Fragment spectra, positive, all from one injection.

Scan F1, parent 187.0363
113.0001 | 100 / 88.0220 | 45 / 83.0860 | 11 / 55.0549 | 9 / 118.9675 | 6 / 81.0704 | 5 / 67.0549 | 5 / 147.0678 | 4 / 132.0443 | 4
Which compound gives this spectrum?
Formula: undetermined. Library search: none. It comes off at 142 s.

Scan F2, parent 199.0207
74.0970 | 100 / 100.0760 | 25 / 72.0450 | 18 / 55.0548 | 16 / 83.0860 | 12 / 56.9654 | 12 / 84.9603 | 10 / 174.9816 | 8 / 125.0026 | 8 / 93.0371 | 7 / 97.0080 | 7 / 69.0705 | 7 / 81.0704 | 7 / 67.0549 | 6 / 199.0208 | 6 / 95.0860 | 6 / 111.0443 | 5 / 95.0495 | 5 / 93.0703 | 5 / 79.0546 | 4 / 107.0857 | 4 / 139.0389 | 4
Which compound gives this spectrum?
The ion is C6H8NaO6+. This ion alone may not settle the call. Some main peaks are unassigned, so the spectrum may be mixed. It comes off at 178 s.

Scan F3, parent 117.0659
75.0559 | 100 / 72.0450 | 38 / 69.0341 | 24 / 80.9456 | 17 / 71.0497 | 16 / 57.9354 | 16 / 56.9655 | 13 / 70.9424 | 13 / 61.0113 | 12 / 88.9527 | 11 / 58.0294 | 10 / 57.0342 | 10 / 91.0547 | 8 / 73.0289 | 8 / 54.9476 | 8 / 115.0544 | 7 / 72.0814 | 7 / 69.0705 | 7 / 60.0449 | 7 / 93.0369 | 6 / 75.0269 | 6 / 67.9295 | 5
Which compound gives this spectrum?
Likely formula C4H8N2O2 ([M+H]+, ion C4H9N2O2+). This scan alone may not settle the call. Estimated probability 0.76. It comes off at 193 s.
Peak formulas, by exact mass: 57.0342 = C3H5O+; 58.0294 = C2H4NO+; 60.0449 = C2H6NO+; 72.0450 = C3H6NO+; 73.0289 = C3H5O2+; 75.0559 = C2H7N2O+

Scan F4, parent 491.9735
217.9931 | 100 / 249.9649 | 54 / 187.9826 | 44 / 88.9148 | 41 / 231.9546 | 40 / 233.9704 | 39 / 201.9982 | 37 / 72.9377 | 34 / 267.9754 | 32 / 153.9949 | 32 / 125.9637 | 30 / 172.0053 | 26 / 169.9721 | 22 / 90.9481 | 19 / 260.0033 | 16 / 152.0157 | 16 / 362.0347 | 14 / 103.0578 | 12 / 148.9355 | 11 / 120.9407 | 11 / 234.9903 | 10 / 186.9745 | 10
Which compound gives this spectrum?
Reads as inorganic or metal-containing ion. Estimated probability 0.80. It comes off at 204 s.

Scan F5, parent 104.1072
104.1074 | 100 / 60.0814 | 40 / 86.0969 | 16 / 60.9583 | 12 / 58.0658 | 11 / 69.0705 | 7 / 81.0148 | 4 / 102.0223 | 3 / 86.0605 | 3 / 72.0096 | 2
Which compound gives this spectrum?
Tentative composition C5H14NO+. Estimated probability 0.88. It comes off at 256 s.
Peak formulas, by exact mass: 58.0658 = C3H8N+; 60.0814 = C3H10N+; 69.0705 = C5H9+; 86.0969 = C5H12N+; 104.1074 = C5H14NO+ (precursor)

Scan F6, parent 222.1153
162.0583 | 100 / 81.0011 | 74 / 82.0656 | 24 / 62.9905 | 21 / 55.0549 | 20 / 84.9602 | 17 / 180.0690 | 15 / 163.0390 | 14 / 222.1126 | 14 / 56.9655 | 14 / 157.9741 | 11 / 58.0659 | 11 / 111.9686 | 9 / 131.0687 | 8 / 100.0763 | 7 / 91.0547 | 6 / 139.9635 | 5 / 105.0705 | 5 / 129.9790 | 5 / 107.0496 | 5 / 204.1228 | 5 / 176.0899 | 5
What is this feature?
Tentative composition C9H20NO3S+. Estimated probability 0.51. It comes off at 265 s.
Peak formulas, by exact mass: 55.0549 = C4H7+; 58.0659 = C3H8N+; 62.9905 = CH3OS+; 81.0011 = CH5O2S+; 82.0656 = C5H8N+; 91.0547 = C7H7+; 100.0763 = C5H10NO+; 105.0705 = C8H9+; 107.0496 = C7H7O+; 162.0583 = C6H12NO2S+; 180.0690 = C6H14NO3S+

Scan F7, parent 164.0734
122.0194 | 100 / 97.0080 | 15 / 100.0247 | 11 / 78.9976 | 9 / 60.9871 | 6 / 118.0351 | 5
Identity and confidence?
Tentative composition C6H14NO2S+. This ion alone may not settle the call. Some main peaks are unassigned, so the spectrum may be mixed. It comes off at 265 s.

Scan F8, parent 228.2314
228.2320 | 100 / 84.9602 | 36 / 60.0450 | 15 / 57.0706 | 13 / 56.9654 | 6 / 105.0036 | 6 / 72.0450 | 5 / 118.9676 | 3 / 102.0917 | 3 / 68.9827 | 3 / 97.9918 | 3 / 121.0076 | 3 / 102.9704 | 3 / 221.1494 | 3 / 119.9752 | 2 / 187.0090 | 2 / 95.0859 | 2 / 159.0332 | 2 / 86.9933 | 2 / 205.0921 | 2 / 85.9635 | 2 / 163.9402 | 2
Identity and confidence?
Likely formula C14H29NO ([M+H]+, ion C14H30NO+). It comes off at 266 s.

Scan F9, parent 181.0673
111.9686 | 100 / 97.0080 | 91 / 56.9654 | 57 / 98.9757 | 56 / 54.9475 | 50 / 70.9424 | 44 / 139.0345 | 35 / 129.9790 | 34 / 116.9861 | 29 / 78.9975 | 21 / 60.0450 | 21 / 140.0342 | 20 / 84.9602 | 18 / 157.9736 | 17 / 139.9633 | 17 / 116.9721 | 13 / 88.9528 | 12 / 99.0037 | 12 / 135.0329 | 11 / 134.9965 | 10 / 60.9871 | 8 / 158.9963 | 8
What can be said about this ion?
Formula: undetermined. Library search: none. It comes off at 267 s.

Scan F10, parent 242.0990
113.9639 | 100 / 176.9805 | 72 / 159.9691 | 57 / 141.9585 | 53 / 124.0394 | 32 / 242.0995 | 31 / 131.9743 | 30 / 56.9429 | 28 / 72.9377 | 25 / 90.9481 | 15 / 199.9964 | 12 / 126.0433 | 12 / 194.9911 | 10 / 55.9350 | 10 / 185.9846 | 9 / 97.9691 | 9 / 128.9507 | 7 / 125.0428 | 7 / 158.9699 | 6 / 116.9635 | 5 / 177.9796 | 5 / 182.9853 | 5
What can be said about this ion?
The ion is C9H17NNaO5+. This ion alone may not settle the call. Some main peaks are unassigned, so the spectrum may be mixed. It comes off at 296 s.

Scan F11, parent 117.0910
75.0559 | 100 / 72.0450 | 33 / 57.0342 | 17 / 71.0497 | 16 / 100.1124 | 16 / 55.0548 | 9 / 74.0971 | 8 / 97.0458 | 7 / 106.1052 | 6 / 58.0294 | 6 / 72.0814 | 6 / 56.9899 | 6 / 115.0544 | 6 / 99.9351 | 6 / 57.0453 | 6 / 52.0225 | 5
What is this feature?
Precursor loses C2H6O to 71.0497. By mass alone: 75.0559 C2H7N2O+, 72.0814 C4H10N+, 72.0450 C3H6NO+, 71.0497 C4H7O+, 58.0294 C2H4NO+, 57.0453 C2H5N2+, 57.0342 C3H5O+, 55.0548 C4H7+. Formula: undetermined. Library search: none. It comes off at 317 s.

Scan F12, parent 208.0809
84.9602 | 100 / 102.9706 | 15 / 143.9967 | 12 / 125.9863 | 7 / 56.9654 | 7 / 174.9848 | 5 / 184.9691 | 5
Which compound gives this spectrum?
Tentative composition C7H14NO6+. This ion alone may not settle the call. Some main peaks are unassigned, so the spectrum may be mixed. It comes off at 327 s.

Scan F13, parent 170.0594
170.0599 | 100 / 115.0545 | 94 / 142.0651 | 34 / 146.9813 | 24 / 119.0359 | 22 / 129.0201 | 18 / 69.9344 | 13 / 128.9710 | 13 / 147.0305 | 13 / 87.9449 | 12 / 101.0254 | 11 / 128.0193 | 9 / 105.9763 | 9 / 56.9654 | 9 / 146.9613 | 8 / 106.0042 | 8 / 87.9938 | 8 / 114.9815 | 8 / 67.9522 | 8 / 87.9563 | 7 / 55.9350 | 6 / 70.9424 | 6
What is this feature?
The ion is C11H8NO+. Estimated probability 0.97. It comes off at 331 s.
Ranked candidates for C11H9NO2 [M+H-H2O]+: Indoleacrylic acid, O=C(O)C=Cc1c[nH]c2ccccc12 (0.30); other (0.70)
Peak formulas, by exact mass: 115.0545 = C9H7+; 142.0651 = C10H8N+; 170.0599 = C11H8NO+ (precursor)

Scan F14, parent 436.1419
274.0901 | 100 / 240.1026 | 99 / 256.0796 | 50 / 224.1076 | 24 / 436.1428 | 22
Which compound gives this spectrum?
Likely formula C16H31NO7S2 ([M+Na]+, ion C16H31NNaO7S2+). This ion alone may not settle the call. Estimated probability 0.71. It comes off at 347 s.
Peak formulas, by exact mass: 240.1026 = C10H19NNaO2S+; 256.0796 = C9H15NNaO6+; 274.0901 = C9H17NNaO7+; 436.1428 = C16H31NNaO7S2+ (precursor)

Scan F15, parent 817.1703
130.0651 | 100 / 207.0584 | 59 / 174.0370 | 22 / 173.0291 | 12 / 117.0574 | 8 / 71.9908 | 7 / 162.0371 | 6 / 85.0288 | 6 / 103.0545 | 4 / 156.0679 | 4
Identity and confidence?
By mass alone: 130.0651 C9H8N+, 85.0288 C4H5O2+. Commonly read as 130.0651 (indole methylene), though other structures fit. Formula: undetermined. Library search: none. It comes off at 369 s.

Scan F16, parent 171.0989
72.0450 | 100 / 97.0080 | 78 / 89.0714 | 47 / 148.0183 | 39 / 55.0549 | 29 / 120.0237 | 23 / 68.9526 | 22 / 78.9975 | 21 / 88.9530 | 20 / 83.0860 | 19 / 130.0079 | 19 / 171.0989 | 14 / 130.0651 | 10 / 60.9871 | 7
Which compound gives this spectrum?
Tentative composition C7H16NaO3+. This ion alone may not settle the call. Some main peaks are unassigned, so the spectrum may be mixed. It comes off at 373 s.

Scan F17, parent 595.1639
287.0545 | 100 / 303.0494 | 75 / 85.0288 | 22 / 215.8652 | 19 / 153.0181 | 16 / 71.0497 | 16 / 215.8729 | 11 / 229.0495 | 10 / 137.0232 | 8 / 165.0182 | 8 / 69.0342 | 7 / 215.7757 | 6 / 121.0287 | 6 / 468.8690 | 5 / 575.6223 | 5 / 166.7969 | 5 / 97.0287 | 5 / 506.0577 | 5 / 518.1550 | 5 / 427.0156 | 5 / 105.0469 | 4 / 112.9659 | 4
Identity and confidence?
The ion is C27H31O15+. It comes off at 399 s.

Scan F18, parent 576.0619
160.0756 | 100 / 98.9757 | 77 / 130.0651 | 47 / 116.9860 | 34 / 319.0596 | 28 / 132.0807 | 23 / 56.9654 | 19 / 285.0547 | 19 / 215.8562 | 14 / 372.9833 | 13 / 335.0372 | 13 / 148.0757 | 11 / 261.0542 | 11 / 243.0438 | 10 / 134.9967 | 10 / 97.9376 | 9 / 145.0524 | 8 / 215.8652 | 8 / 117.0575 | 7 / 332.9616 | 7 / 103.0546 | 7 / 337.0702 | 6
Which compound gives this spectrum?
By mass alone: 132.0807 C9H10N+, 130.0651 C9H8N+, 103.0546 C8H7+. Commonly read as 130.0651 (indole methylene), though other structures fit. Formula: undetermined. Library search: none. It comes off at 399 s.

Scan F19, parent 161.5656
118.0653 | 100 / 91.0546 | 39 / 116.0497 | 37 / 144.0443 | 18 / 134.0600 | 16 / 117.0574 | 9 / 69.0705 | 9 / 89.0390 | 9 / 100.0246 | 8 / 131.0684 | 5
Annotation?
Formula: undetermined. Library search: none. It comes off at 400 s.

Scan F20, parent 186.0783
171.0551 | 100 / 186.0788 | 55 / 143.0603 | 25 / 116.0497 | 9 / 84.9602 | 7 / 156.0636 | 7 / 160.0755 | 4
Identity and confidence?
Reads as calcium adduct ion (CaC5H14N4O+). Estimated probability 0.52. It comes off at 400 s.

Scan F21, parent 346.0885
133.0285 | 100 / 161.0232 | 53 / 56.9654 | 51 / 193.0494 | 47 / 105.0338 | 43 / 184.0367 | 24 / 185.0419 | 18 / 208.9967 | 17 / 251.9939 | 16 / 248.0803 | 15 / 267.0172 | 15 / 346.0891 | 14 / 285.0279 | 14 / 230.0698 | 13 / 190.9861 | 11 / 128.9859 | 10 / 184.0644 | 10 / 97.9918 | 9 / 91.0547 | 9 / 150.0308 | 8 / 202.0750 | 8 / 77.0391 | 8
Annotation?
Reads as calcium adduct ion (CaC8H22N2O10+). Estimated probability 0.64. It comes off at 401 s.

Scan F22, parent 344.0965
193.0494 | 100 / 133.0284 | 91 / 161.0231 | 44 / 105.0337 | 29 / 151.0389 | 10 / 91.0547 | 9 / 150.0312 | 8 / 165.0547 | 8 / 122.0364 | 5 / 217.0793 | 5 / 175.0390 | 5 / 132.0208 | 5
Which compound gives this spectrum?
Tentatively COc1cc(C=CC(=O)OC(CC(=O)O)C(=O)O)cc(O)c1O or a related isomer (C14H14O9, [M+NH4]+). Class: Cinnamic acids and derivatives. Estimated probability 0.51. It comes off at 407 s.
Ranked candidates for C14H14O9 [M+NH4]+: COc1cc(C=CC(=O)OC(CC(=O)O)C(=O)O)cc(O)c1O (0.43); other (0.57)
Peak formulas, by exact mass: 91.0547 = C7H7+; 105.0337 = C7H5O+; 133.0284 = C8H5O2+; 151.0389 = C8H7O3+; 161.0231 = C9H5O3+; 165.0547 = C9H9O3+; 175.0390 = C10H7O3+; 193.0494 = C10H9O4+

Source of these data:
Organism: Arabidopsis thaliana
Mass spectrometer: Q Exactive
This injection: extract: methanol-water (1:1); time: 0 h after wounding; treatment: wounding; material: leaves; setting: ambient light; genotype: sulfotransferase 2a mutant; method: C18 reverse phase, positive ESI, Q Exactive
Study: Athaliana WT mutant 0-6h positive mode
